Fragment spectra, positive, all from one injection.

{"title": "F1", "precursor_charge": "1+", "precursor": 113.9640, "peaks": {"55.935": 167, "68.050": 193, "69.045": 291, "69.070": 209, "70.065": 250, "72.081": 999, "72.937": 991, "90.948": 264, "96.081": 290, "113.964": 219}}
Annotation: Reads as iron adduct ion (FeC2H4NO+). A better scan would help confirm this. Elutes at 1.7 min.

{"title": "F2", "precursor_charge": "1+", "precursor": 114.0917, "peaks": {"55.935": 60, "68.050": [62, "C4H6N+ (loss of C2H6O)"], "69.045": 62, "69.070": [71, "C5H9+ (loss of CH3NO)"], "70.066": [84, "C4H8N+ (loss of C2H4O)"], "72.081": [296, "C4H10N+ (loss of C2H2O)"], "72.938": 291, "90.948": 96, "96.081": [89, "C6H10N+ (loss of H2O)"], "114.092": [999, "C6H12NO+ precursor"]}}
Annotation: C6H12NO+; most likely C6H11NO as [M+H]+. No structure assigned. Elutes at 1.6 min.
Chance of each structure for C6H11NO [M+H]+: Caprolactam, OC1=NCCCCC1, p=26%; 3-iminohexan-2-one, CCCC(=N)C(C)=O, p=5%; something else, p=69%

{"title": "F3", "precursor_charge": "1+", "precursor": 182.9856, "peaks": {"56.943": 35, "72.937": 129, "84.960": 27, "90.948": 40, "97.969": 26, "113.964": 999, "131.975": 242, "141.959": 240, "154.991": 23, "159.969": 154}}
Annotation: Likely inorganic or metal-containing ion. Elutes at 1.7 min.

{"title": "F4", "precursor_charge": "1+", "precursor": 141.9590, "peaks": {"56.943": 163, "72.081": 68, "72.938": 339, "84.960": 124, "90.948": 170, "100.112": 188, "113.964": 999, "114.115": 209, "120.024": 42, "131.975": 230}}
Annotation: Likely inorganic or metal-containing ion. Elutes at 1.4 min.

{"title": "F5", "precursor_charge": "1+", "precursor": 194.1182, "peaks": {"58.066": [142, "C3H8N+ (loss of C8H8O2)"], "73.029": [73, "C3H5O2+ (loss of C8H11N)"], "89.060": 394, "126.972": 44, "131.951": 35, "133.086": 71, "135.044": [393, "C8H7O2+ (loss of C3H9N)"], "136.048": 43, "149.962": 43, "194.118": [999, "C11H16NO2+ precursor"]}}
Annotation: Ion formula probably C11H16NO2+. Elutes at 1.5 min.
Chance of each structure for C11H16NO2 [M]+: (3-carboxyphenyl)methyl-trimethylazanium, C[N+](C)(C)Cc1cccc(C(=O)O)c1, p=39%; (4-carboxyphenyl)methyl-trimethylazanium, C[N+](C)(C)Cc1ccc(C(=O)O)cc1, p=5%; something else, p=56%

{"title": "F6", "precursor_charge": "1+", "precursor": 316.2122, "peaks": {"85.065": [75, "C5H9O+"], "99.044": [68, "C5H7O2+"], "105.034": [102, "C7H5O+"], "149.060": [677, "C9H9O2+ (loss of C7H21NO3)"], "150.063": 171, "159.066": [202, "C7H11O4+ (loss of C9H19NO)"], "176.092": [242, "C7H14NO4+ (loss of C9H16O)"], "216.123": [882, "C10H18NO4+ (loss of C6H12O)"], "217.127": 82, "316.212": [999, "C16H30NO5+ precursor"]}}
Annotation: Tentatively COC(=O)CCC(=O)OCCN1C(C)(C)CC(O)CC1(C)C or a related isomer (C16H29NO5, [M+H]+). Elutes at 1.6 min.
Chance of each structure for C16H29NO5 [M+H]+: COC(=O)CCC(=O)OCCN1C(C)(C)CC(O)CC1(C)C, p=41%; C=C(CC(=O)OC)OOCCN1C(C)(C)CC(O)CC1(C)C, p=7%; COC(=O)CCC(=O)OCCN1C(C)(C)CCC(O)C1(C)C, p=5%; something else, p=47%

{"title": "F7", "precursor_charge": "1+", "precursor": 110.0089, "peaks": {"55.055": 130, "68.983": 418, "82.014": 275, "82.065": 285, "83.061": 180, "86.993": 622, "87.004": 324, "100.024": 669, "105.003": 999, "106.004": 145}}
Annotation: Reads as magnesium adduct ion (MgC3H4NO2+). Elutes at 1.5 min.

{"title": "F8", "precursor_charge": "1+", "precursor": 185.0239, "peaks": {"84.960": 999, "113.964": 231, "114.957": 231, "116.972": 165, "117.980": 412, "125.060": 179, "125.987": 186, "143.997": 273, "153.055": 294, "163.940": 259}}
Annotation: Likely inorganic or metal-containing ion. A better scan would help confirm this. Elutes at 1.5 min.

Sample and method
Source: Homo sapiens
Mass spectrometer: Q Exactive
Study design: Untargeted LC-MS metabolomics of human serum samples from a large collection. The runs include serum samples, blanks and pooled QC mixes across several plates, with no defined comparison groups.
Material: serum
Dataset: U19 T1000 Serum Untargeted Metabolomics
Tags: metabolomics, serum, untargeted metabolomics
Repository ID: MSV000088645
